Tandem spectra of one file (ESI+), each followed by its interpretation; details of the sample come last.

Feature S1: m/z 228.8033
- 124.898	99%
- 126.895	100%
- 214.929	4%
Reads as inorganic or metal-containing ion. (p = 0.80). RT = 51 s

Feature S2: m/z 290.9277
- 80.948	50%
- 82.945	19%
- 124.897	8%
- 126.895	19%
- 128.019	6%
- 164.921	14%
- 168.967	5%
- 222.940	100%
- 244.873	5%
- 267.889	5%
Reads as inorganic or metal-containing ion. (p = 0.80). RT = 37 s

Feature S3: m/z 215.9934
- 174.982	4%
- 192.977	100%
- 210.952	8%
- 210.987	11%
Reads as inorganic or metal-containing ion. (p = 0.80). RT = 35 s

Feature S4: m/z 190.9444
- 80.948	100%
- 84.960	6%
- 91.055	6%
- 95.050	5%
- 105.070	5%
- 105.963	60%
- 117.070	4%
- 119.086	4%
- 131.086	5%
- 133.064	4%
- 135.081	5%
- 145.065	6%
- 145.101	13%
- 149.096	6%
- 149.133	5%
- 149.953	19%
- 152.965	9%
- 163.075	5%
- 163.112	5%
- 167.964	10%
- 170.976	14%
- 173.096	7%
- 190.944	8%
Reads as inorganic or metal-containing ion. (p = 0.80). RT = 35 s

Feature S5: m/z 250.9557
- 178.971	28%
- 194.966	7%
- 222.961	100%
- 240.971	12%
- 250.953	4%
Reads as inorganic or metal-containing ion. (p = 0.80). RT = 54 s

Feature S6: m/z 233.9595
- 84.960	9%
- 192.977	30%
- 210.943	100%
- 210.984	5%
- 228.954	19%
Reads as inorganic or metal-containing ion. (p = 0.80). RT = 39 s

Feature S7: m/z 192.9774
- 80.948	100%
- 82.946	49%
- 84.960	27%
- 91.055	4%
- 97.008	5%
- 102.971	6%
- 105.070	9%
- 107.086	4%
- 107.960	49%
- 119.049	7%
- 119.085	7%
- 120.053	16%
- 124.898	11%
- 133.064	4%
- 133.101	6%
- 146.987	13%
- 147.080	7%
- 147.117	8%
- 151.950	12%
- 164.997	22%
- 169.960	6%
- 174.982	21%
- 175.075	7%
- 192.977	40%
No confident formula. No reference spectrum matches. RT = 35 s

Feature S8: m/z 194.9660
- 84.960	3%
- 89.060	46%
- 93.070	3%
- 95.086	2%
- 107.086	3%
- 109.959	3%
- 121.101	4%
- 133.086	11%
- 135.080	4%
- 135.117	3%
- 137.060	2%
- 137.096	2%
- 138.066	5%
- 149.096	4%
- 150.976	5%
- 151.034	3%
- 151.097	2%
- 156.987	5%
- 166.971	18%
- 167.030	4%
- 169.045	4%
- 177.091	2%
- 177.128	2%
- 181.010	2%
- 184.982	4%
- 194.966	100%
Precursor loses CO to 166.971, CO2 to 150.976. No confident formula. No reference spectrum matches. RT = 55 s

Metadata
Source given for the study: environmental samples
Mass spectrometer: Q Exactive
Preparation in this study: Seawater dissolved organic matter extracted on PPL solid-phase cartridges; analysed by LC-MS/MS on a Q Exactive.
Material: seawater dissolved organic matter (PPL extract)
Setting: coastal survey (MBHUI)
Extract: PPL solid phase extraction
Title: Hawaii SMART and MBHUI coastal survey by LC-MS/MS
Keywords: DOM, Hawaii, Non-targeted LC-MS/MS
